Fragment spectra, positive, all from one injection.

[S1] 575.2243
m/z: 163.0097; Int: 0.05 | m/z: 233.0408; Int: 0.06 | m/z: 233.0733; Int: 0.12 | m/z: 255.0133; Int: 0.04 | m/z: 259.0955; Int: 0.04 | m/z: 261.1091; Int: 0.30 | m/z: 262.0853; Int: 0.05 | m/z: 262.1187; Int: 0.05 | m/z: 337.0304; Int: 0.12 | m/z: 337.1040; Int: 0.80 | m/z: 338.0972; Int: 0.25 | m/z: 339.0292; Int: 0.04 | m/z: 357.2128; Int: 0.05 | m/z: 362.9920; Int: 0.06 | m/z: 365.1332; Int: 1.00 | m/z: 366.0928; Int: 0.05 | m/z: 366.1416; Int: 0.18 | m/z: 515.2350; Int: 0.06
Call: Likely formula C31H36O9 ([M+Na]+, ion C31H36NaO9+). A better scan would help confirm this. (p = 0.74). Observed at 3.0 min.
Assigned peaks: 365.1332 C20H22NaO5+

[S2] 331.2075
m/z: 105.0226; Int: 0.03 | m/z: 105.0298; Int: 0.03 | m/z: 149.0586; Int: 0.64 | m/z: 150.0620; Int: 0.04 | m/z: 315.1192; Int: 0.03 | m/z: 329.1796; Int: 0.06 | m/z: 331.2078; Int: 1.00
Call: Ion formula C15H32NaO6+; adduct and structure open. This ion alone may not settle the call. Observed at 3.3 min.

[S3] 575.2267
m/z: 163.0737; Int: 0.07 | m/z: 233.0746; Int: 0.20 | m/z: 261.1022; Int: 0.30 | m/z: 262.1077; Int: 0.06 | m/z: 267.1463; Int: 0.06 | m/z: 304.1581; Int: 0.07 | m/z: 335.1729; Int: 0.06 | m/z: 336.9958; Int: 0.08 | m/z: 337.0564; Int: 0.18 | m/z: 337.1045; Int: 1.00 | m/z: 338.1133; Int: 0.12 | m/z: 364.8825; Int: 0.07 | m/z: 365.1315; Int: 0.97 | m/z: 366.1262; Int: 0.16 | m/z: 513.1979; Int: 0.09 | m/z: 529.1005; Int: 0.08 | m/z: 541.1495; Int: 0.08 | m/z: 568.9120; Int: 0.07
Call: Likely formula C31H36O9 ([M+Na]+, ion C31H36NaO9+). A better scan would help confirm this. (p = 0.72). Observed at 3.5 min.
Assigned peaks: 267.1463 C11H23O7+ | 365.1315 C20H22NaO5+

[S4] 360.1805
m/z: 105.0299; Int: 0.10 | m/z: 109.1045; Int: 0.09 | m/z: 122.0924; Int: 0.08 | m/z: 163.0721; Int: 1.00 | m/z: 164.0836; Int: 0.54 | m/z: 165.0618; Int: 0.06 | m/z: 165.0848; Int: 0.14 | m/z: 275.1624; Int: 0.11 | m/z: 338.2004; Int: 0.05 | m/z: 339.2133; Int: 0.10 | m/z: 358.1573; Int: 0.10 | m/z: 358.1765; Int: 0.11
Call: Ion formula probably C20H26NO5+. A better scan would help confirm this. Much of the strong signal is not assigned to this ion. Observed at 3.3 min.

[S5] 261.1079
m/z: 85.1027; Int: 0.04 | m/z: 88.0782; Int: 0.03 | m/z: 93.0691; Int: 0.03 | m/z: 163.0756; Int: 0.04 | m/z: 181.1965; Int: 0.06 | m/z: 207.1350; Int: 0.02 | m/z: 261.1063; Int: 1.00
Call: Likely formula C13H18O4 ([M+Na]+, ion C13H18NaO4+). Likely class: Benzene and substituted derivatives. This ion alone may not settle the call. (p = 0.91). Observed at 2.6 min.
Assigned peaks: 85.1027 C6H13+ | 163.0756 C10H11O2+ (C3H7NaO2 lost)

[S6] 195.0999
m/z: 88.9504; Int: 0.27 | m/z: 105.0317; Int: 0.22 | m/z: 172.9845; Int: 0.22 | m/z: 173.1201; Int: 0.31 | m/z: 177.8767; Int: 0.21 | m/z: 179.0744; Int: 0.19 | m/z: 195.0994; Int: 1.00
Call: Ion formula probably C11H15O3+. A better scan would help confirm this. Observed at 3.4 min.

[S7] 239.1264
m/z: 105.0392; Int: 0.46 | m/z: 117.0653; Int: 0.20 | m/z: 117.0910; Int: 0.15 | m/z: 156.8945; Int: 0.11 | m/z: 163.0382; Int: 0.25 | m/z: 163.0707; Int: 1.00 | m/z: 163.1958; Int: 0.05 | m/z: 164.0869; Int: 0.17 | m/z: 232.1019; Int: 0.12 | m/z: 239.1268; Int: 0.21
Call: Ion formula probably C13H19O4+. A better scan would help confirm this. Much of the strong signal is not assigned to this ion. Observed at 2.7 min.

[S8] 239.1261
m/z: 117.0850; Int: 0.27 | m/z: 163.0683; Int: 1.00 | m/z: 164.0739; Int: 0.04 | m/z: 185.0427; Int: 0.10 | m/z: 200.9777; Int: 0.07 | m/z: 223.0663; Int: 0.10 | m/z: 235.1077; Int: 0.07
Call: Ion formula probably C13H19O4+. A better scan would help confirm this. Much of the strong signal is not assigned to this ion. Observed at 3.2 min.

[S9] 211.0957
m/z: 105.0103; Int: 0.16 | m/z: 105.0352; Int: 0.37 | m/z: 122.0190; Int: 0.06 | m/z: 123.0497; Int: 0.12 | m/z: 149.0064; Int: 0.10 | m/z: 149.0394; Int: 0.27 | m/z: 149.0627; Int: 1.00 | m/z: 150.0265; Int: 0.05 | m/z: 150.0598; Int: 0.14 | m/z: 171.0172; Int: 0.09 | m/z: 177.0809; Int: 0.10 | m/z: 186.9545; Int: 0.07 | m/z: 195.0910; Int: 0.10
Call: Ion formula probably C11H15O4+. Much of the strong signal is not assigned to this ion. Observed at 3.1 min.

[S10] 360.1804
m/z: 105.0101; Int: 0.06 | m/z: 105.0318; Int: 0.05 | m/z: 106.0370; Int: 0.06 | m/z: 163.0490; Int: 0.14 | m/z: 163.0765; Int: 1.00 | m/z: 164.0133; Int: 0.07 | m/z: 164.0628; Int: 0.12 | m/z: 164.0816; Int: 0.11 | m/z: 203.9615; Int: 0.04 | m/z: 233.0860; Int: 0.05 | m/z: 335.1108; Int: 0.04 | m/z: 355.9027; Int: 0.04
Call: [M+NH4]+ of C20H22O5; a weak lead is Di(propylene glycol) dibenzoate, CC(COCC(C)OC(=O)c1ccccc1)OC(=O)c1ccccc1 or something close to it. A better scan would help confirm this. (p = 0.60). Observed at 2.6 min.
Assigned peaks: 105.0318 C7H5O+ | 163.0765 C10H11O2+
Chance of each structure for C20H22O5 [M+NH4]+: Di(propylene glycol) dibenzoate, CC(COCC(C)OC(=O)c1ccccc1)OC(=O)c1ccccc1, p=26% | 2-(2-benzoyloxypropoxy)propyl benzoate, CC(COC(=O)c1ccccc1)OCC(C)OC(=O)c1ccccc1, p=9% | 2-(1-benzoyloxypropan-2-yloxy)propyl benzoate, CC(COC(=O)c1ccccc1)OC(C)COC(=O)c1ccccc1, p=8% | 3-(3-benzoyloxypropoxy)propyl benzoate, O=C(OCCCOCCCOC(=O)c1ccccc1)c1ccccc1, p=6% | not listed, p=51%

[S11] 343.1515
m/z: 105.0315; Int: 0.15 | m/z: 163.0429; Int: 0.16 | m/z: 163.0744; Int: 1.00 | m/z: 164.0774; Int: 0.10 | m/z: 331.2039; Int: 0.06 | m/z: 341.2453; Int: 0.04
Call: [M+H]+ of C20H22O5; a weak lead is Di(propylene glycol) dibenzoate, CC(COCC(C)OC(=O)c1ccccc1)OC(=O)c1ccccc1 or something close to it. A better scan would help confirm this. (p = 0.70). Observed at 3.1 min.
Assigned peaks: 163.0744 C10H11O2+
Chance of each structure for C20H22O5 [M+H]+: Di(propylene glycol) dibenzoate, CC(COCC(C)OC(=O)c1ccccc1)OC(=O)c1ccccc1, p=47% | 2-(2-benzoyloxypropoxy)propyl benzoate, CC(COC(=O)c1ccccc1)OCC(C)OC(=O)c1ccccc1, p=7% | 3-(3-benzoyloxypropoxy)propyl benzoate, O=C(OCCCOCCCOC(=O)c1ccccc1)c1ccccc1, p=5% | not listed, p=41%

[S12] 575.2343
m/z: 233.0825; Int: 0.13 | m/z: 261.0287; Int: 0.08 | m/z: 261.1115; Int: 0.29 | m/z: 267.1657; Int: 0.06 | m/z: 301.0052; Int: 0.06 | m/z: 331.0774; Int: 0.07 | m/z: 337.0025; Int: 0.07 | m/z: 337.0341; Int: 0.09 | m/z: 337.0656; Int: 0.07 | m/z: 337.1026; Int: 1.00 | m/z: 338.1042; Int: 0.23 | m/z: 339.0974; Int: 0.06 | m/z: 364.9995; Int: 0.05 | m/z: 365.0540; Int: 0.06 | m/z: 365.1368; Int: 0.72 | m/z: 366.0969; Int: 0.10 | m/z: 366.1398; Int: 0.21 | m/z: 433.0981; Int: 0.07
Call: Candidate ion formulas, none certain: C28H39N4O5S2+, score 0.27. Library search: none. Observed at 2.7 min.

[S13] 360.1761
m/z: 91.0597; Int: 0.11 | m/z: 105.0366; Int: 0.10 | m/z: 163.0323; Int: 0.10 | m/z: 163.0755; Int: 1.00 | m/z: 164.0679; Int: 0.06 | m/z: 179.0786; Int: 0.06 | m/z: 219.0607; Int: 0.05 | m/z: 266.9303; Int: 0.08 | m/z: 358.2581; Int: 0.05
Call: Likely Di(propylene glycol) dibenzoate, CC(COCC(C)OC(=O)c1ccccc1)OC(=O)c1ccccc1 or a close isomer (C20H22O5, [M+NH4]+). A better scan would help confirm this. (p = 0.79). Observed at 3.3 min.
Assigned peaks: 163.0755 C10H11O2+
Chance of each structure for C20H22O5 [M+NH4]+: Di(propylene glycol) dibenzoate, CC(COCC(C)OC(=O)c1ccccc1)OC(=O)c1ccccc1, p=46% | 2-(2-benzoyloxypropoxy)propyl benzoate, CC(COC(=O)c1ccccc1)OCC(C)OC(=O)c1ccccc1, p=19% | 2-(1-benzoyloxypropan-2-yloxy)propyl benzoate, CC(COC(=O)c1ccccc1)OC(C)COC(=O)c1ccccc1, p=9% | 3-(3-benzoyloxypropoxy)propyl benzoate, O=C(OCCCOCCCOC(=O)c1ccccc1)c1ccccc1, p=8% | not listed, p=18%

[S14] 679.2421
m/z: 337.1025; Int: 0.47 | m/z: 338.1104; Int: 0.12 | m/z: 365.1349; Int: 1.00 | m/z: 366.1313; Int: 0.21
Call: Candidate ion formulas, none certain: C29H43O18+, score 0.41. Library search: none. Observed at 2.9 min.

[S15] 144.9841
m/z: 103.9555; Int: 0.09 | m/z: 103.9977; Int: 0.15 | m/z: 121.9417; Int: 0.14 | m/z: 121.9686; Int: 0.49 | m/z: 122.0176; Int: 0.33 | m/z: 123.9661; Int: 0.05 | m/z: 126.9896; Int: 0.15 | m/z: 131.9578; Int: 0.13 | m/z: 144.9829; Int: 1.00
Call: Ion formula probably C5H2N2NaS+. A better scan would help confirm this. Much of the strong signal is not assigned to this ion. Observed at 2.8 min.

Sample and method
Acquired on: maXis
Run type: blank
Method: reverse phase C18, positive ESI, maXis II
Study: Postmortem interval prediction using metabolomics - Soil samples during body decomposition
